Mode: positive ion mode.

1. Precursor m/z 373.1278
#1 (53.894, 3)
#2 (58.974, 4)
#3 (70.066, 5)
#4 (84.082, 7)
#5 (86.097, 9)
#6 (111.951, 4)
#7 (116.071, 5)
#8 (120.081, 5)
#9 (137.060, 100) C8H9O2+
#10 (138.063, 7)
#11 (177.055, 9) C10H9O3+
#12 (191.070, 17) C11H11O3+
#13 (203.070, 12) C12H11O3+
#14 (208.998, 5)
#15 (219.065, 42) C12H11O4+
#16 (253.310, 5)
#17 (285.112, 12) C17H17O4+ loss of C3H4O3
#18 (295.097, 8) C18H15O4+ loss of C2H6O3
#19 (327.122, 67) C19H19O5+ loss of CH2O2
#20 (328.126, 8)
#21 (337.107, 27) C20H17O5+ loss of 2 H2O
#22 (355.117, 56) C20H19O6+ loss of H2O
#23 (373.127, 10) C20H21O7+ precursor
Ion C20H21O7+, likely [M+H]+ of C20H20O7; structure open. Retention time: 3.5 min.

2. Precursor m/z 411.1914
#1 (72.081, 3)
#2 (86.097, 3)
#3 (117.034, 3)
#4 (131.070, 4)
#5 (145.028, 26) C9H5O2+
#6 (147.044, 45) C9H7O2+ coumaroyl acylium
#7 (148.047, 3)
#8 (177.054, 100) C10H9O3+ feruloyl acylium
#9 (178.058, 5)
#10 (218.118, 6) C13H16NO2+ (piece *CCCCNC(=O)C=Cc1ccc(O)cc1)
#11 (235.144, 28) C13H19N2O2+ (piece *NCCCCNC(=O)C=Cc1ccc(O)cc1)
#12 (238.125, 3)
#13 (265.154, 21) C14H21N2O3+
#14 (303.274, 3)
#15 (333.357, 3)
#16 (393.222, 3)
#17 (411.188, 3) C23H27N2O5+ precursor
Likely COc1cc(C=CC(=O)NCCCCNC(=O)C=Cc2ccc(O)cc2)ccc1O (C23H26N2O5, [M+H]+). Retention time: 3.7 min.
Possible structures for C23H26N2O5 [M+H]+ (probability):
- COc1cc(C=CC(=O)NCCCCNC(=O)C=Cc2ccc(O)cc2)ccc1O: 0.72
- Coumaroyl feruloylputrescine, COc1cc(C=CC(=O)N(CCCCN)C(=O)C=Cc2ccc(O)cc2)ccc1O: 0.04
- none of these: 0.24

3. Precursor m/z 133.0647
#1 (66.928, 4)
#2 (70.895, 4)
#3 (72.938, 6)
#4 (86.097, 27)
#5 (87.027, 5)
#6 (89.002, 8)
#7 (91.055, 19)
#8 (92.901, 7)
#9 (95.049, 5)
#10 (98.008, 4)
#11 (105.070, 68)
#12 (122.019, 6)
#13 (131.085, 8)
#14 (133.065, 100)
Precursor loses CO to 105.070, C2H2O to 91.055. Small ions: 105.070 C8H9+, 91.055 C7H7+, 86.097 C5H12N+. Retention time: 3.6 min.

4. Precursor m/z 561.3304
#1 (57.990, 4)
#2 (64.077, 7)
#3 (70.066, 8) C4H8N+
#4 (86.097, 20) C5H12N+
#5 (116.071, 15) C5H10NO2+
#6 (139.837, 6)
#7 (192.102, 100) C11H14NO2+
#8 (229.154, 17) C11H21N2O3+
#9 (305.185, 31) C17H25N2O3+
#10 (333.181, 25) C18H25N2O4+
#11 (496.251, 8)
#12 (531.650, 7)
#13 (561.336, 9)
Best ion formula, uncertain: C29H45N4O7+. Retention time: 3.6 min.

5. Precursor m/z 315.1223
#1 (105.070, 5) C8H9+
#2 (107.049, 19) C7H7O+
#3 (121.065, 3)
#4 (123.044, 15) C7H7O2+
#5 (133.065, 100) C9H9O+
#6 (134.068, 5)
#7 (145.065, 7) C10H9O+
#8 (149.060, 23) C9H9O2+
#9 (165.055, 8) C9H9O3+
#10 (261.090, 4)
#11 (279.101, 14) C18H15O3+ loss of 2 H2O
#12 (297.112, 18) C18H17O4+ loss of H2O
#13 (315.122, 7) C18H19O5+ precursor
[M+H]+ of C18H18O5; a weak lead is 6-Hydroxyenterolactone, O=C1OCC(Cc2cccc(O)c2)C1Cc1cc(O)ccc1O or something close to it. Retention time: 3.6 min.
Possible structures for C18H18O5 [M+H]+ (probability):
- 5-Hydroxyenterolactone, O=C1OCC(Cc2cccc(O)c2)C1Cc1cc(O)cc(O)c1: 0.26
- 4'-Hydroxyenterolactone, O=C1OCC(Cc2ccc(O)c(O)c2)C1Cc1cccc(O)c1: 0.10
- 4-Hydroxyenterolactone, O=C1OCC(Cc2cccc(O)c2)C1Cc1ccc(O)c(O)c1: 0.08
- 6'-Hydroxyenterolactone, O=C1OCC(Cc2cc(O)ccc2O)C1Cc1cccc(O)c1: 0.04
- 6-Hydroxyenterolactone, O=C1OCC(Cc2cccc(O)c2)C1Cc1cc(O)ccc1O: 0.04
- none of these: 0.48

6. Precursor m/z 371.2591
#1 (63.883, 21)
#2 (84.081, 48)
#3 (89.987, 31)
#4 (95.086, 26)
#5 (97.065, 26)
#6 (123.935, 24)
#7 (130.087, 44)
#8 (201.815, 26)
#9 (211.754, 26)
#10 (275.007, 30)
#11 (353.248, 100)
Small ions: 130.087 C6H12NO2+, 97.065 C6H9O+, 95.086 C7H11+, 84.081 C5H10N+. Retention time: 3.7 min.

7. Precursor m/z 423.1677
#1 (70.066, 11) C4H8N+
#2 (84.081, 7) C5H10N+
#3 (86.097, 10) C5H12N+
#4 (90.956, 7)
#5 (253.314, 6)
#6 (292.201, 14)
#7 (423.167, 100) C22H28KN2O4+ precursor
Best ion formula, uncertain: C22H28KN2O4+. This ion alone may not settle the call. Retention time: 3.5 min.

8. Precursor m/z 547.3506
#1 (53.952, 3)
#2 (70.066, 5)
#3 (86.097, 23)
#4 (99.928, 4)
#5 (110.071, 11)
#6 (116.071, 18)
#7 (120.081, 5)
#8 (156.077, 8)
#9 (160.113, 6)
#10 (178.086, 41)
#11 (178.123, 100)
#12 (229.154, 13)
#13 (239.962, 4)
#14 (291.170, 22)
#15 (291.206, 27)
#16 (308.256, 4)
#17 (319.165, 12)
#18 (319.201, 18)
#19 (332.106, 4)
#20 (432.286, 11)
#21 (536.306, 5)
Small ions: 160.113 C11H14N+, 116.071 C5H10NO2+, 110.071 C5H8N3+, 86.097 C5H12N+. Retention time: 3.6 min.

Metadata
Organism: Rattus norvegicus
Acquired on: Q Exactive
Method: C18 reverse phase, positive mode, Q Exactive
Time: time point 1
Strain: Sprague Dawley
Extract: methanol-water methanol-water (1:1)
Material: feces
Latitude and longitude as deposited: 42.06 N, 87.67 W
Treatment: prebiotic diet (GOS and polydextrose)
Study: ONR Primary - Stool and Plasma
Keywords: ONR, GNPS, Metabolomics, Rat, Feces, Blood
